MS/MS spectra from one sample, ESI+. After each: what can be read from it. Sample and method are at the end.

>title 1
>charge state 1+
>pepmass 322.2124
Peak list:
(322.2129 100) = C17H28N3O3+ (precursor);(144.0810 63) = C10H10N+ (loss of C7H18N2O3);(173.1075 16) = C11H13N2+ (loss of C6H15NO3);(151.1232 10) = C9H15N2+ (loss of C8H13NO3);(278.2227 10) = C16H28N3O+ (loss of CO2);
(306.1339 10);(186.0914 8);(166.0864 7) = C9H12NO2+ (loss of C8H16N2O);(174.0761 7);(128.0708 7) = C6H10NO2+ (loss of C11H18N2O);
(177.0547 6) = C10H9O3+ (loss of C7H19N3);(280.2021 6) = C15H26N3O2+ (loss of C2H2O);(156.0809 5) = C11H10N+ (loss of C6H18N2O3);(120.0808 5) = C8H10N+;(74.0603 5) = C3H8NO+;
(86.0966 5) = C5H12N+;(145.0841 5);(276.1234 5);(258.1127 5);(235.1808 4) = C14H23N2O+ (loss of C3H5NO2);
(159.0766 4) = C6H11N2O3+ (loss of C11H17N);(70.0655 3) = C4H8N+
Interpretation: Ion formula probably C17H28N3O3+. Elutes at 94 s.

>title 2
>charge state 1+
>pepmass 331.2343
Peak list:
(149.0600 100) = C9H9O2+ (loss of C6H22N4O2);(86.0966 62) = C5H12N+;(129.1024 60) = C6H13N2O+;(125.0712 54) = C6H9N2O+;(84.0810 48) = C5H10N+;
(147.1131 35) = C6H15N2O2+ (loss of C9H16N2O2);(211.1080 33);(116.0708 31) = C5H10NO2+;(130.0865 30) = C6H12NO2+;(132.1022 26) = C6H14NO2+ (loss of C9H17N3O2);
(157.1339 25) = C8H17N2O+ (loss of C7H14N2O3);(70.0656 25) = C4H8N+;(331.2344 24) = C15H31N4O4+ (precursor);(303.1770 23);(151.0618 19);
(152.0570 16);(147.0766 15) = C5H11N2O3+ (loss of C10H20N2O);(167.0818 14) = C8H11N2O2+ (loss of C7H20N2O2);(200.0770 11);(136.0760 11) = C8H10NO+ (loss of C7H21N3O3);
(151.0868 11) = C8H11N2O+ (loss of C7H20N2O3);(165.0549 11) = C9H9O3+ (loss of C6H22N4O)
Interpretation: Ion C15H31N4O4+, likely [M+H]+ of C15H30N4O4; structure open. Elutes at 21 s.
Possible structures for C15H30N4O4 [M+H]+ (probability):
- isoleucylalanyllysine, CCC(C)C(N)C(=O)NC(C)C(=O)NC(CCCCN)C(=O)O (0.14)
- alanylleucyllysine, CC(C)CC(NC(=O)C(C)N)C(=O)NC(CCCCN)C(=O)O (0.11)
- alanylisoleucyllysine, CCC(C)C(NC(=O)C(C)N)C(=O)NC(CCCCN)C(=O)O (0.10)
- leucylalanyllysine, CC(C)CC(N)C(=O)NC(C)C(=O)NC(CCCCN)C(=O)O (0.08)
- other (0.57)

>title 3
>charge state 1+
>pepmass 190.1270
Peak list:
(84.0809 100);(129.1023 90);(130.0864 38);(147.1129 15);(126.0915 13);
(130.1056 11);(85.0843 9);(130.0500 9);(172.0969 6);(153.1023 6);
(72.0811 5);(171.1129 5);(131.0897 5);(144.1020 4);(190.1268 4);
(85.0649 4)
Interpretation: Ion C9H20NOS+, likely [M+H]+ of C9H19NOS; structure open. Some main peaks are unassigned, so the spectrum may be mixed. Elutes at 17 s.

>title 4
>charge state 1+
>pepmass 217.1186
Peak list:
(130.0501 100) = C5H8NO3+ (loss of C4H9NO);(84.0446 24) = C4H6NO+ (loss of C5H11NO3);(129.0660 24) = C5H9N2O2+ (loss of C4H8O2);(147.0766 23) = C5H11N2O3+ (loss of C4H6O);(72.0812 17) = C4H10N+ (loss of C5H7NO4);
(145.0763 15) = C9H9N2+ (loss of H8O4);(173.1287 12) = C8H17N2O2+ (loss of CO2);(88.0759 11) = C4H10NO+ (loss of C5H7NO3);(83.0606 10) = C4H7N2+ (loss of C5H10O4);(86.0966 9) = C5H12N+ (loss of C4H5NO4);
(132.1021 9) = C6H14NO2+ (loss of C3H3NO2);(60.0449 8) = C2H6NO+ (loss of C7H11NO3);(112.0758 6) = C6H10NO+ (loss of C3H7NO3);(101.0711 6) = C4H9N2O+ (loss of C5H8O3);(115.0868 6) = C5H11N2O+ (loss of C4H6O3);
(131.0534 6);(70.0655 5) = C4H8N+ (loss of C5H9NO4);(200.0918 5) = C9H14NO4+ (loss of NH3);(172.0970 4) = C8H14NO3+ (loss of CH3NO)
Interpretation: Tentatively butyrylglutamine, CCCC(=O)NC(CCC(N)=O)C(=O)O or a related isomer (C9H16N2O4, [M+H]+). Elutes at 29 s.
Possible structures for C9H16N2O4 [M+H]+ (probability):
- butyrylglutamine, CCCC(=O)NC(CCC(N)=O)C(=O)O (0.18)
- other (0.82)

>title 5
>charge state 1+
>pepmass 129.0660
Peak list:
(83.0606 100) = C4H7N2+ (loss of CH2O2);(84.0809 47);(129.0660 39) = C5H9N2O2+ (precursor);(70.0655 19) = C4H8N+ (loss of CHNO2);(84.0446 18) = C4H6NO+ (loss of CH3NO);
(119.0303 9);(114.0915 6);(101.0197 4)
Interpretation: Ion formula probably C5H9N2O2+. This ion alone may not settle the call. Elutes at 15 s.

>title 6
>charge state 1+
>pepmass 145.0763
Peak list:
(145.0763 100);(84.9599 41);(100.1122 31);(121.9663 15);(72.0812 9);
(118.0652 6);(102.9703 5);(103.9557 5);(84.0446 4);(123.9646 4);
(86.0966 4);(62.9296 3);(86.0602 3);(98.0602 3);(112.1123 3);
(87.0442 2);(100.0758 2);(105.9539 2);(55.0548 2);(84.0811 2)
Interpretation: Ion formula probably C9H9N2+. The call may need more than this one scan. Elutes at 75 s.

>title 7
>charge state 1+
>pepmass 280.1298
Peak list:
(165.0549 100) = C9H9O3+ (loss of C4H9N3O);(200.0708 70) = C12H10NO2+ (loss of CH8N2O2);(183.0654 56) = C9H11O4+ (loss of C4H7N3);(120.0809 49) = C8H10N+ (loss of C5H8N2O4);(246.0765 45);
(175.0868 42) = C10H11N2O+ (loss of C3H7NO3);(87.0555 33) = C3H7N2O+ (loss of C10H11NO3);(221.0925 32) = C11H13N2O3+ (loss of C2H5NO);(137.0600 24) = C8H9O2+ (loss of C5H9N3O2);(166.0865 23) = C9H12NO2+ (loss of C4H6N2O2);
(263.1031 16) = C13H15N2O4+ (loss of NH3);(146.0604 12) = C9H8NO+ (loss of C4H10N2O3);(234.1243 12) = C12H16N3O2+ (loss of CH2O2);(245.0926 11) = C13H13N2O3+ (loss of H2O + NH3);(91.0543 11) = C7H7+ (loss of C6H11N3O4);
(166.0582 10);(70.0655 10) = C4H8N+;(131.0492 10) = C9H7O+ (loss of C4H11N3O3);(217.0980 9) = C12H13N2O2+ (loss of CH5NO2);(86.0967 9) = C5H12N+ (loss of C8H6N2O4);
(201.0741 9);(247.0800 8)
Interpretation: Tentatively asparaginyl-phenylalanine, NC(=O)CC(N)C(=O)NC(Cc1ccccc1)C(=O)O or a related isomer (C13H17N3O4, [M+H]+). Elutes at 52 s.
Possible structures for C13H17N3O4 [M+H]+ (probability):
- asparaginyl-phenylalanine, NC(=O)CC(N)C(=O)NC(Cc1ccccc1)C(=O)O (0.56)
- other (0.44)

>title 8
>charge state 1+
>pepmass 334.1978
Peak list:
(130.0865 100) = C6H12NO2+;(203.1027 76) = C8H15N2O4+ (loss of C6H13NO2);(175.1079 74) = C7H15N2O3+ (loss of C7H13NO3);(157.0974 52) = C7H13N2O2+ (loss of C7H15NO4);(74.0604 51) = C3H8NO+;
(86.0966 43) = C5H12N+;(272.1605 34) = C12H22N3O4+ (loss of C2H6O2);(159.0919 34) = C10H11N2+ (loss of C4H17NO6);(150.0633 32);(149.0598 32) = C9H9O2+ (loss of C5H19N3O4);
(233.1500 24) = C10H21N2O4+ (loss of C4H7NO2);(70.0655 21) = C4H8N+;(112.0757 18) = C6H10NO+;(72.0811 18) = C4H10N+;(317.1135 16);
(84.0810 15) = C5H10N+;(237.1125 15) = C13H17O4+ (loss of CH11N3O2);(132.1021 13) = C6H14NO2+;(180.1022 13) = C10H14NO2+ (loss of C4H14N2O4);(116.0707 13) = C5H10NO2+;
(185.0923 12) = C8H13N2O3+ (loss of C6H15NO3);(84.0446 11) = C4H6NO+
Interpretation: Tentatively Thr-Thr-Leu, CC(C)CC(NC(=O)C(NC(=O)C(N)C(C)O)C(C)O)C(=O)O or a related isomer (C14H27N3O6, [M+H]+). Elutes at 64 s.
Possible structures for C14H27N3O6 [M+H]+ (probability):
- Thr-Thr-Leu, CC(C)CC(NC(=O)C(NC(=O)C(N)C(C)O)C(C)O)C(=O)O (0.15)
- Thr-Thr-Ile, CCC(C)C(NC(=O)C(NC(=O)C(N)C(C)O)C(C)O)C(=O)O (0.11)
- other (0.74)

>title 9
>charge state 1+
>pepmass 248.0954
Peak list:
(230.1039 100);(231.0688 76) = C10H15O4S+ (loss of NH3);(107.0493 72) = C7H7O+ (loss of C3H11NO3S);(171.0653 43) = C8H11O4+ (loss of C2H7NS);(135.0442 41) = C8H7O2+ (loss of C2H11NO2S);
(153.0548 25) = C8H9O3+ (loss of C2H9NOS);(70.0655 21);(215.0804 18);(217.0961 18);(83.0493 17) = C5H7O+ (loss of C5H11NO3S);
(79.0545 14) = C6H7+ (loss of C4H11NO4S);(125.0598 11) = C7H9O2+ (loss of C3H9NO2S);(231.1074 11);(248.0939 10) = C10H18NO4S+ (precursor);(109.0285 10) = C6H5O2+ (loss of C4H13NO2S);
(112.0871 10);(218.1042 10);(160.0759 10) = C10H10NO+ (loss of H8O3S);(232.0720 9);(72.0811 8);
(95.0492 7) = C6H7O+ (loss of C4H11NO3S);(116.0707 6)
Interpretation: Ion formula C10H18NO4S+; adduct and structure open. Elutes at 49 s.

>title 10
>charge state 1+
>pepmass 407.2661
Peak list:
(86.0966 100) = C5H12N+;(120.0810 76) = C8H10N+;(147.1130 72) = C6H15N2O2+;(84.0809 64) = C5H10N+;(130.0865 58) = C6H12NO2+;
(233.1651 43) = C14H21N2O+ (loss of C7H14N2O3);(166.0724 40);(70.0655 37) = C4H8N+;(129.1024 35) = C6H13N2O+;(407.2659 25) = C21H35N4O4+ (precursor);
(72.0812 18) = C4H10N+;(136.0760 17) = C8H10NO+;(85.0286 12) = C4H5O2+;(114.0552 10) = C5H8NO2+;(116.0708 10) = C5H10NO2+;
(169.0498 10) = C8H9O4+;(261.1605 10) = C15H21N2O2+ (loss of C6H14N2O2);(260.1970 10) = C12H26N3O3+ (loss of C9H9NO);(129.0660 9) = C5H9N2O2+;(87.0554 8) = C3H7N2O+;
(132.1021 7) = C6H14NO2+;(115.0868 7) = C5H11N2O+
Interpretation: Tentatively FIK, CCC(C)C(NC(=O)C(N)Cc1ccccc1)C(=O)NC(CCCCN)C(=O)O or a related isomer (C21H34N4O4, [M+H]+). Elutes at 47 s.
Possible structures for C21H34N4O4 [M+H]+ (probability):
- phenylalanylleucyllysine, CC(C)CC(NC(=O)C(N)Cc1ccccc1)C(=O)NC(CCCCN)C(=O)O (0.19)
- FIK, CCC(C)C(NC(=O)C(N)Cc1ccccc1)C(=O)NC(CCCCN)C(=O)O (0.13)
- leucylphenylalanyllysine, CC(C)CC(N)C(=O)NC(Cc1ccccc1)C(=O)NC(CCCCN)C(=O)O (0.03)
- other (0.65)

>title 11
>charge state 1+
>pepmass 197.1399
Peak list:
(179.1293 100) = C9H15N4+ (loss of H2O);(136.0759 96) = C8H10NO+ (loss of CH7N3);(197.1398 79) = C9H17N4O+ (precursor);(137.0599 46);(137.1075 35) = C8H13N2+ (loss of CH4N2O);
(110.0714 32) = C5H8N3+ (loss of C4H9NO);(134.0966 24);(179.0704 21);(137.0792 20);(127.0980 19) = C5H11N4+ (loss of C4H6O);
(119.0493 19);(161.1075 11);(147.0442 11);(180.1327 10);(180.1020 9);
(138.0631 9);(91.0543 8) = C7H7+ (loss of C2H10N4O);(70.0655 7) = C4H8N+ (loss of C5H9N3O);(112.0870 6) = C5H10N3+ (loss of C4H7NO);(96.0445 6) = C5H6NO+ (loss of C4H11N3);
(180.0739 6);(69.0451 6) = C3H5N2+ (loss of C6H12N2O)
Interpretation: Ion C9H17N4O+, likely [M+H]+ of C9H16N4O; structure open. Elutes at 37 s.

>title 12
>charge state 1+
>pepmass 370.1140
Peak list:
(164.0708 100) = C9H10NO2+;(208.0607 91) = C10H10NO4+ (loss of C6H10O5);(162.0552 88) = C9H8NO2+;(116.0708 79) = C5H10NO2+;(182.0814 51) = C9H12NO3+ (loss of C7H8O6);
(70.0655 35) = C4H8N+;(318.0979 34);(197.0922 30);(336.1086 28);(85.0286 27) = C4H5O2+;
(173.0921 19);(84.0810 16) = C5H10N+;(127.0393 16) = C6H7O3+;(136.0760 16) = C8H10NO+;(353.1335 14);
(192.0656 14) = C10H10NO3+ (loss of C6H10O6);(86.0966 13) = C5H12N+;(354.1181 13);(163.0585 12);(300.0872 11);
(144.0659 10) = C6H10NO3+;(209.0639 9)
Interpretation: Ion formula probably C16H20NO9+. Elutes at 83 s.

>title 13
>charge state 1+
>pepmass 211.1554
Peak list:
(193.1450 100) = C10H17N4+ (loss of H2O);(211.1555 94) = C10H19N4O+ (precursor);(149.0600 63);(151.1232 39) = C9H15N2+ (loss of CH4N2O);(105.0337 37) = C7H5O+ (loss of C3H14N4);
(110.0714 33) = C5H8N3+ (loss of C5H11NO);(127.0980 24) = C5H11N4+ (loss of C5H8O);(147.0635 13);(138.0915 11) = C8H12NO+ (loss of C2H7N3);(184.0970 10);
(194.1486 9);(166.0864 9);(146.0603 8);(167.0705 7);(148.0671 7);
(109.0762 7) = C6H9N2+ (loss of C4H10N2O);(194.0816 6);(69.0451 6) = C3H5N2+ (loss of C7H14N2O);(150.0632 5);(166.0974 5) = C8H12N3O+ (loss of C2H7N);
(84.0810 5) = C5H10N+ (loss of C5H9N3O);(70.0656 4) = C4H8N+ (loss of C6H11N3O)
Interpretation: Ion formula probably C10H19N4O+. Elutes at 47 s.

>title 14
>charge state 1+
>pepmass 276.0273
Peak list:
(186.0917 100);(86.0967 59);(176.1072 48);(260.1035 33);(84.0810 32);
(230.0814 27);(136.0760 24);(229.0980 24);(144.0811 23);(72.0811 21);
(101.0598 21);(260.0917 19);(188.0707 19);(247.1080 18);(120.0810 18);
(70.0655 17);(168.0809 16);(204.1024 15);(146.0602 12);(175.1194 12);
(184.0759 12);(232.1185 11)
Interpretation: Fragments with one fitting formula: 136.0760 C8H10NO+, 120.0810 C8H10N+, 101.0598 C5H9O2+, 84.0810 C5H10N+, 72.0811 C4H10N+, 70.0655 C4H8N+. Often a marker: 136.0760 (tyrosine immonium), 120.0810 (phenylalanine immonium), 84.0810 (lysine or pipecolate immonium); isomers are possible. Elutes at 99 s.

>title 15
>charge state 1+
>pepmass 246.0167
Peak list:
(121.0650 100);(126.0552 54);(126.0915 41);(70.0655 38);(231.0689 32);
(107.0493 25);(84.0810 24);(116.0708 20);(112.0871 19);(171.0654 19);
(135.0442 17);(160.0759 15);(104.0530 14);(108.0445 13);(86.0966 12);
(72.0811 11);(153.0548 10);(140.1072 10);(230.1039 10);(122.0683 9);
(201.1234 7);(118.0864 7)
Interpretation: Fragments with one fitting formula: 153.0548 C8H9O3+, 126.0552 C6H8NO2+, 108.0445 C6H6NO+, 107.0493 C7H7O+, 70.0655 C4H8N+. Often a marker: 70.0655 (proline immonium); isomers are possible. Elutes at 48 s.

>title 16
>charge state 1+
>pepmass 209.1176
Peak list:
(131.0858 100) = C10H11+ (loss of C2H6O3);(149.0600 79) = C9H9O2+ (loss of C3H8O);(146.0602 54);(149.0963 47) = C10H13O+ (loss of C2H4O2);(105.0337 38) = C7H5O+ (loss of C5H12O2);
(145.1014 34) = C11H13+ (loss of CH2O2 + H2O);(107.0857 29) = C8H11+ (loss of C4H6O3);(121.0650 24) = C8H9O+ (loss of C4H8O2);(147.0635 23);(93.0700 22) = C7H9+ (loss of C5H8O3);
(191.1067 21) = C12H15O2+ (loss of H2O);(209.1175 19) = C12H17O3+ (precursor);(67.0546 19) = C5H7+ (loss of C7H10O3);(163.1120 19) = C11H15O+ (loss of CH2O2);(121.1014 18);
(192.1020 18);(79.0545 16) = C6H7+ (loss of C6H10O3);(105.0701 16) = C8H9+ (loss of C4H8O3);(132.0891 13);(91.0544 13) = C7H7+ (loss of C5H10O3);
(167.0706 12) = C9H11O3+ (loss of C3H6);(71.0495 12) = C4H7O+ (loss of C8H10O2)
Interpretation: Ion C12H17O3+, likely [M+H]+ of C12H16O3; structure open. Elutes at 53 s.
Possible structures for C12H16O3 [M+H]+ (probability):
- 2-[4-oxo-5-[(Z)-pent-2-enyl]cyclopent-2-en-1-yl]acetic acid, CCC=CCC1C(=O)C=CC1CC(=O)O (0.07)
- O=C1CC2CCC(=O)C2CC=CCCO1 (0.04)
- other (0.89)

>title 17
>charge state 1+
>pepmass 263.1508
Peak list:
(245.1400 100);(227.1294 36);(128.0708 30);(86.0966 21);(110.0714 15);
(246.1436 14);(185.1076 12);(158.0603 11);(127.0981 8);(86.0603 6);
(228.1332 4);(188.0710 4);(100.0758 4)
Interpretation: Neutral losses: H2O to 245.1400, 2 H2O to 227.1294. Formula candidates: C13H19N4O2+ (score 0.87, explains 85%). The first would be C13H18N4O2 as [M+H]+. Assuming C13H19N4O2+: fragment formulas: 245.1400 C13H17N4O+, 227.1294 C13H15N4+, 188.0710 C11H10NO2+, 185.1076 C12H13N2+, 158.0603 C10H8NO+, 128.0708 C6H10NO2+, 127.0981 C5H11N4+, 110.0714 C5H8N3+, 100.0758 C5H10NO+, 86.0966 C5H12N+, 86.0603 C4H8NO+. Elutes at 74 s.

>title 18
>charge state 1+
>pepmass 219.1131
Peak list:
(174.0552 100) = C10H8NO2+ (loss of C2H7N);(70.0656 48) = C4H8N+ (loss of C8H7NO2);(146.0602 41) = C9H8NO+ (loss of C3H7NO);(137.0964 37) = C9H13O+ (loss of C3H2N2O);(165.0913 36) = C10H13O2+ (loss of C2H2N2);
(152.0568 34);(219.1131 31) = C12H15N2O2+ (precursor);(175.0868 29) = C10H11N2O+ (loss of C2H4O);(100.0758 25) = C5H10NO+ (loss of C7H5NO);(183.1017 22);
(141.0912 19) = C8H13O2+ (loss of C4H2N2);(192.0656 18);(123.0806 18) = C8H11O+ (loss of C4H4N2O);(155.1069 15);(169.0497 11);
(111.0443 11) = C6H7O2+ (loss of C6H8N2);(175.0584 11);(119.0858 10) = C9H11+ (loss of C3H4N2O2);(95.0856 10) = C7H11+ (loss of C5H4N2O2);(85.0650 9) = C5H9O+ (loss of C7H6N2O);
(71.0495 9) = C4H7O+ (loss of C8H8N2O);(158.0602 8) = C10H8NO+ (loss of C2H7NO)
Interpretation: Ion C12H15N2O2+, likely [M+H]+ of C12H14N2O2; structure open. Elutes at 60 s.

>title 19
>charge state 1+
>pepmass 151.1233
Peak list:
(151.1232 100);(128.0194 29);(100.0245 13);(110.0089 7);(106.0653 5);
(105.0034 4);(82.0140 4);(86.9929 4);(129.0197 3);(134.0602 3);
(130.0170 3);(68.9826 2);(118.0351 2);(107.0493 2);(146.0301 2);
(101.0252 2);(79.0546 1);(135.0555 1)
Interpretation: Ion formula probably C9H15N2+. This ion alone may not settle the call. Elutes at 44 s.

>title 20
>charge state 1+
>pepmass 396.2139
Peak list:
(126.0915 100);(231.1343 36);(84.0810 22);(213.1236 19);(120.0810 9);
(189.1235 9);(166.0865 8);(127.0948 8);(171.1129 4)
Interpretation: Fragments with one fitting formula: 166.0865 C9H12NO2+, 126.0915 C7H12NO+, 120.0810 C8H10N+, 84.0810 C5H10N+. Often a marker: 84.0810 (lysine or pipecolate immonium); isomers are possible. Formula candidates: C19H30N3O6+ (score 0.21, explains 87%). Elutes at 31 s.

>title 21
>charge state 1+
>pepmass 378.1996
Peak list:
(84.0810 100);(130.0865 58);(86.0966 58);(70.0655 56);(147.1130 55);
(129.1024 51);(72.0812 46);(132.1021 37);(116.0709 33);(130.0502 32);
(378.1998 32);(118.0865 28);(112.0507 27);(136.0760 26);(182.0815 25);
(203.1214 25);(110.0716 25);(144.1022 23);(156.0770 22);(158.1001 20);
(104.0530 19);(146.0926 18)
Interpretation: Fragments with one fitting formula: 156.0770 C6H10N3O2+, 147.1130 C6H15N2O2+, 146.0926 C5H12N3O2+, 144.1022 C7H14NO2+, 136.0760 C8H10NO+, 132.1021 C6H14NO2+, 130.0865 C6H12NO2+, 130.0502 C5H8NO3+, 129.1024 C6H13N2O+, 118.0865 C5H12NO2+, 116.0709 C5H10NO2+, 112.0507 C4H6N3O+, 110.0716 C5H8N3+, 86.0966 C5H12N+, 84.0810 C5H10N+, 72.0812 C4H10N+, 70.0655 C4H8N+. Often a marker: 136.0760 (tyrosine immonium), 110.0716 (histidine immonium), 86.0966 (leucine or isoleucine immonium); isomers are possible. Elutes at 19 s.

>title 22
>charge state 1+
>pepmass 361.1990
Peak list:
(361.1989 100) = C17H25N6O3+ (precursor);(175.1192 70) = C6H15N4O2+ (loss of C11H10N2O);(70.0656 44) = C4H8N+;(159.0919 37) = C10H11N2+;(163.0756 27) = C10H11O2+ (loss of C7H14N6O);
(116.0708 23) = C5H10NO2+;(225.0696 22);(301.1312 18);(86.0967 17) = C5H12N+;(197.0745 17);
(60.0562 17);(158.0927 14) = C6H12N3O2+;(187.1443 11) = C9H19N2O2+ (loss of C8H6N4O);(344.1720 11) = C17H22N5O3+ (loss of NH3);(105.0337 10) = C7H5O+;
(299.1505 10) = C16H19N4O2+ (loss of CH6N2O);(84.0810 9) = C5H10N+;(88.1123 9) = C5H14N+;(262.1080 9);(198.0877 8) = C8H12N3O3+ (loss of C9H13N3);
(100.0507 8) = C3H6N3O+;(129.1024 8) = C6H13N2O+
Interpretation: Ion C17H25N6O3+, likely [M+H]+ of C17H24N6O3; structure open. Elutes at 29 s.
Possible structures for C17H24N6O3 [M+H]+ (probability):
- tryptophylarginine, NC(N)=NCCCC(NC(=O)C(N)Cc1c[nH]c2ccccc12)C(=O)O (0.23)
- N=C(N)NCCCC(N)C(=O)NC(Cc1c[nH]c2ccccc12)C(=O)O (0.07)
- other (0.70)

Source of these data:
Species: Mus musculus
Mass spectrometer: Q Exactive
Preparation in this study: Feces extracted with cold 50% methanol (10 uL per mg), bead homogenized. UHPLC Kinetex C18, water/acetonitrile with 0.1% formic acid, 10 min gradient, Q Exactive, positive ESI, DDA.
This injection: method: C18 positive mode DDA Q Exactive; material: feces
Project: Maternal Infant Mouse Antibiotics
